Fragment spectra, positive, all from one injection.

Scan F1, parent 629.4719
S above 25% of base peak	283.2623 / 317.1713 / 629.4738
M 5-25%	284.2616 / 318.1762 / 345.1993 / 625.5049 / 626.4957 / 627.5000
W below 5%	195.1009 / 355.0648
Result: Tentative composition C39H65O6+. A better scan would help confirm this. (p = 0.72). tR 11.7 min.
Fragment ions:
  629.4738 = C39H65O6+ (precursor)
  283.2623 = C18H35O2+

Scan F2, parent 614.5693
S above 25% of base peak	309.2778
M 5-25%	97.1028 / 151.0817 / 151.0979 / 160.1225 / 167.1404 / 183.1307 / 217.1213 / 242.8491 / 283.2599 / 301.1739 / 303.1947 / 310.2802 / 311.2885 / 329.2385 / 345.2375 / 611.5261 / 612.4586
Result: Tentative composition C37H76NO5+. (p = 0.59). tR 11.7 min.
Fragment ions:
  309.2778 = C20H37O2+

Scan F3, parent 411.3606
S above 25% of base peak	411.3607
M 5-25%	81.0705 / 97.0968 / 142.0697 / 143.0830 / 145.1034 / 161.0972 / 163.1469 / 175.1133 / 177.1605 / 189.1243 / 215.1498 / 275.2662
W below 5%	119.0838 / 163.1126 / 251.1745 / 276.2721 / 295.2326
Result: Tentative composition C29H47O+. tR 11.7 min.

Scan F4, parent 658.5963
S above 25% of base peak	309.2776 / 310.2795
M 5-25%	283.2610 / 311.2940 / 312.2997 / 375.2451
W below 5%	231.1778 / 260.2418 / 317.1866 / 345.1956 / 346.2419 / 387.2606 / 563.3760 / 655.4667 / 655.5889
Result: Tentative composition C39H80NO6+. (p = 0.59). tR 11.7 min.
Chance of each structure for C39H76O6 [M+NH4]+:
  CCCCCCCCC=CCCCCCCCC(=O)OCCOCCOCCOCCOCCCCCCCCCCCCC (in silico), p=0.15
  none of these, p=0.85
Fragment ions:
  311.2940 = C20H39O2+
  309.2776 = C20H37O2+
  283.2610 = C18H35O2+

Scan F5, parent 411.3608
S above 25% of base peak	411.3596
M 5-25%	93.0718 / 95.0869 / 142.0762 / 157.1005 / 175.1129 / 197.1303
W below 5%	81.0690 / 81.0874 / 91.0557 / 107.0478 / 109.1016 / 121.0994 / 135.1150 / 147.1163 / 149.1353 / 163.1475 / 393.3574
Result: The ion is C29H47O+. tR 11.8 min.

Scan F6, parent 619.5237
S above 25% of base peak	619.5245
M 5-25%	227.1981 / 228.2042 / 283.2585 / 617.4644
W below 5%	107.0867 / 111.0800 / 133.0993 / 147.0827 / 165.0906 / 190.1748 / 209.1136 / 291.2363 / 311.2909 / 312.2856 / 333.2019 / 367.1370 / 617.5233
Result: Tentative composition C39H71O5+. A better scan would help confirm this. tR 11.8 min.

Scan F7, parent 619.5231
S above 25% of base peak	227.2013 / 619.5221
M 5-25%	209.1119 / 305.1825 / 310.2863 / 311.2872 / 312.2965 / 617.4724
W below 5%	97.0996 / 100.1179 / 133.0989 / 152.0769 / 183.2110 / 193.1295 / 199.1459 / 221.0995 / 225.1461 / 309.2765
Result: Tentative composition C37H72NaO5+. Another ion of the same compound would help confirm this. tR 11.8 min.

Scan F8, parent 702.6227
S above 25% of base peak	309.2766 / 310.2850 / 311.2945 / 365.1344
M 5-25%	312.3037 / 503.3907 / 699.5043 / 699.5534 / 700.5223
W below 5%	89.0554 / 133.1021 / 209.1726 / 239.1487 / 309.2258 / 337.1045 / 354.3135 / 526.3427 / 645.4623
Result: Candidate ion formulas, none certain: C41H84NO7+, score 0.77. Under C41H84NO7+: assigned ions: 503.3907 C28H55O7+, 311.2945 C20H39O2+, 309.2766 C20H37O2+, 309.2258 C15H33O6+. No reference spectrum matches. tR 11.8 min.

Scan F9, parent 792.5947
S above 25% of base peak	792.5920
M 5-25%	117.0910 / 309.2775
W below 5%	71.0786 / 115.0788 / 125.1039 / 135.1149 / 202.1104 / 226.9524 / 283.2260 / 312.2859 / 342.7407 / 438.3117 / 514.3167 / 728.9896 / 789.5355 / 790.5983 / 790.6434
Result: The ion is C44H83NNaO9+. Another ion of the same compound would help confirm this. tR 11.9 min.

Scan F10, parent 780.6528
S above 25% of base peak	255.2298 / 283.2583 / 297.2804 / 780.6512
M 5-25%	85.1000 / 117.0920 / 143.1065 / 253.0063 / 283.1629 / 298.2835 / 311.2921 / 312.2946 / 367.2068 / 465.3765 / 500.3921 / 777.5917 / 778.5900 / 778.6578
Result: Fragments with one fitting formula: 143.1065 C8H15O2+. Formula: undetermined. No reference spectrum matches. tR 12.0 min.

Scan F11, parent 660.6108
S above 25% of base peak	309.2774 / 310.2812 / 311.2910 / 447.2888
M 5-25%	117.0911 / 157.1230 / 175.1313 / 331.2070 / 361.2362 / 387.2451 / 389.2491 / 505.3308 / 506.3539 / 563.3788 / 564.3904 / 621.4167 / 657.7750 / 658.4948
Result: Fragments with one fitting formula: 117.0911 C6H13O2+. Formula: undetermined. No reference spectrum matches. tR 12.0 min.

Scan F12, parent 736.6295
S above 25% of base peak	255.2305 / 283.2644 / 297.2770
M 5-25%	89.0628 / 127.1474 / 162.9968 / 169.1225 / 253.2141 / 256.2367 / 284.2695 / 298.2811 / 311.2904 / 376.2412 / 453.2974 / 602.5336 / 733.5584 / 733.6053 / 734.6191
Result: Fragments with one fitting formula: 169.1225 C10H17O2+, 127.1474 C9H19+. Formula: undetermined. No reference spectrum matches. tR 12.1 min.

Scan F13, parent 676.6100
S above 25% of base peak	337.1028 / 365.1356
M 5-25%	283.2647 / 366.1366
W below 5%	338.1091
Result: Tentative composition C39H82NO7+. tR 12.2 min.

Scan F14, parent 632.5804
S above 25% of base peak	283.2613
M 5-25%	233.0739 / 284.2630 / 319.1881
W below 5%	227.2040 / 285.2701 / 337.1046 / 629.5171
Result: Tentatively CCCCCCCCCCCCCCCC(=O)OCCOCCOCCOCCOCCCCCCCCCCCCC or a related isomer (C37H74O6, [M+NH4]+). Likely class: Fatty Acyls. (p = 0.51). tR 12.2 min.
Chance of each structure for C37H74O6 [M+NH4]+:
  CCCCCCCCCCCCCCCC(=O)OCCOCCOCCOCCOCCCCCCCCCCCCC, p=0.39
  none of these, p=0.61
Fragment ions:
  283.2613 = C18H35O2+

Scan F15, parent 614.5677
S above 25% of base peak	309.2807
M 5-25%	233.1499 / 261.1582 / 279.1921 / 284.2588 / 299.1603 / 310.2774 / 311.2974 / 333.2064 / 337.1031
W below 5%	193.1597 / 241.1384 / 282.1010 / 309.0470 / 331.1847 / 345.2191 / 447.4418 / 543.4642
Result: Tentative composition C37H76NO5+. A better scan would help confirm this. tR 12.2 min.

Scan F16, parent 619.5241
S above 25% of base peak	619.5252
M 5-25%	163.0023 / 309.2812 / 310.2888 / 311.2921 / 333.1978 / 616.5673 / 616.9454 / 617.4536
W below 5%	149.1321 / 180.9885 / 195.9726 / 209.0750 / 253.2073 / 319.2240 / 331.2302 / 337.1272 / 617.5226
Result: Tentative composition C39H71O5+. A better scan would help confirm this. tR 12.3 min.

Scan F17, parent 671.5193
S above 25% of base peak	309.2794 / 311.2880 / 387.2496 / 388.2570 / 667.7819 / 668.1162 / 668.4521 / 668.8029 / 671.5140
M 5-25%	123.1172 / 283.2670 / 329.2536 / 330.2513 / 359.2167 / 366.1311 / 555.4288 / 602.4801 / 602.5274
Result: Fragments with one fitting formula: 123.1172 C9H15+. Formula: undetermined. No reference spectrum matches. tR 12.3 min.

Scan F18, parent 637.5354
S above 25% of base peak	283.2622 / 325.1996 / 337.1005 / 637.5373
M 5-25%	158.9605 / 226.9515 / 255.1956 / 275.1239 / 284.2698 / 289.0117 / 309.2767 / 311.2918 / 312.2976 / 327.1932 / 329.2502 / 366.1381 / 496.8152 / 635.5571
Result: Tentative composition C39H73O6+. A better scan would help confirm this. (p = 0.74). tR 12.4 min.
Fragment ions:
  637.5373 = C39H73O6+ (precursor)
  325.1996 = C18H29O5+
  309.2767 = C20H37O2+
  283.2622 = C18H35O2+
  255.1956 = C15H27O3+

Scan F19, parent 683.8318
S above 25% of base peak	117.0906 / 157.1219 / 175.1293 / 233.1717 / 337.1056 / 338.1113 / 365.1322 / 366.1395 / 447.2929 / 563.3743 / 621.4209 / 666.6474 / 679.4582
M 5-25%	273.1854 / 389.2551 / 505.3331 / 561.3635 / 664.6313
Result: Fragments with one fitting formula: 157.1219 C9H17O2+, 117.0906 C6H13O2+. Formula: undetermined. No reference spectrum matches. tR 12.5 min.

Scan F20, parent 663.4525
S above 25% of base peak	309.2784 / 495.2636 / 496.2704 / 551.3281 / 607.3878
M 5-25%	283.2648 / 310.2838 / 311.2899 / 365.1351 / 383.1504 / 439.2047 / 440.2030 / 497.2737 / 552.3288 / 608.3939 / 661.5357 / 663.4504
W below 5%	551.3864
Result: Likely Tris(2,4-di-tert-butylphenyl)phosphate, CC(C)(C)c1ccc(OP(=O)(Oc2ccc(C(C)(C)C)cc2C(C)(C)C)Oc2ccc(C(C)(C)C)cc2C(C)(C)C)c(C(C)(C)C)c1 or a close isomer (C42H63O4P, [M+H]+). Likely class: Organic phosphoric acids and derivatives. (p = 0.74). tR 12.6 min.
Chance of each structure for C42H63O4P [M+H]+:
  Tris(2,4-di-tert-butylphenyl)phosphate, CC(C)(C)c1ccc(OP(=O)(Oc2ccc(C(C)(C)C)cc2C(C)(C)C)Oc2ccc(C(C)(C)C)cc2C(C)(C)C)c(C(C)(C)C)c1, p=0.43
  tris(2,6-ditert-butylphenyl) phosphate, CC(C)(C)c1cccc(C(C)(C)C)c1OP(=O)(Oc1c(C(C)(C)C)cccc1C(C)(C)C)Oc1c(C(C)(C)C)cccc1C(C)(C)C, p=0.04
  none of these, p=0.53
Fragment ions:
  663.4504 = C42H64O4P+ (precursor)
  608.3939 = C38H57O4P+•
  607.3878 = C38H56O4P+
  551.3281 = C34H48O4P+
  496.2704 = C30H41O4P+•
  495.2636 = C30H40O4P+

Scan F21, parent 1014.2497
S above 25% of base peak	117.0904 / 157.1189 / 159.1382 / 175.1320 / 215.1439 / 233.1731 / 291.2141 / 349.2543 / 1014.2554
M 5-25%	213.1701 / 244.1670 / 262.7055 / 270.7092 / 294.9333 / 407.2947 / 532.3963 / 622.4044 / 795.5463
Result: Fragments with one fitting formula: 159.1382 C9H19O2+. Formula: undetermined. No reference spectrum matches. tR 12.6 min.

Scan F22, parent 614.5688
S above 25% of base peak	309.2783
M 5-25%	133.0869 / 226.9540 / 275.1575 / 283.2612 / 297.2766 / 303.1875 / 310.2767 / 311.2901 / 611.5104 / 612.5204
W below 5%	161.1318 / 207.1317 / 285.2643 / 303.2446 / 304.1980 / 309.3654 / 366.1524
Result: Tentative composition C37H76NO5+. (p = 0.59). tR 12.7 min.
Fragment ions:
  309.2783 = C20H37O2+
  297.2766 = C19H37O2+
  283.2612 = C18H35O2+
  161.1318 = C12H17+

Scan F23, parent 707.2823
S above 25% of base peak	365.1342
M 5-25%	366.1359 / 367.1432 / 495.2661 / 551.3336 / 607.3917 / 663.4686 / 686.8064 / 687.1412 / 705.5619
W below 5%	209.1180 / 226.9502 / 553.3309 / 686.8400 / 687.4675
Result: Tentative composition C40H44NaO10+. A better scan would help confirm this. (p = 0.78). tR 12.7 min.
Fragment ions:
  365.1342 = C20H22NaO5+

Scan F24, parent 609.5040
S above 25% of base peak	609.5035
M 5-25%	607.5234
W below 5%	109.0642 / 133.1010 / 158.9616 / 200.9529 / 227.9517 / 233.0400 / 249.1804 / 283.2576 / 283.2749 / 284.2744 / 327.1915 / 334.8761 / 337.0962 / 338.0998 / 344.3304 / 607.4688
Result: Tentative composition C37H69O6+. A better scan would help confirm this. tR 12.8 min.

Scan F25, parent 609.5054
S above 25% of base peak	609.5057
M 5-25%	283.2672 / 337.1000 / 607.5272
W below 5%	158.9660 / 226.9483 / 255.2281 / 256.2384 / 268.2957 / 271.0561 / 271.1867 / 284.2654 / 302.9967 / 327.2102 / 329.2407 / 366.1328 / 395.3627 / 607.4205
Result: Tentative composition C37H69O6+. A better scan would help confirm this. tR 12.8 min.

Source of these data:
Organism: Homo sapiens
MS platform: maXis
Study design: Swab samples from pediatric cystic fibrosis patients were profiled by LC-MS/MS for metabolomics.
Method: maXis LC-MS/MS
Clinical group: pediatric cystic fibrosis
Title: Pediatric CF samples
Tags: Cystic fibrosis, pediatric
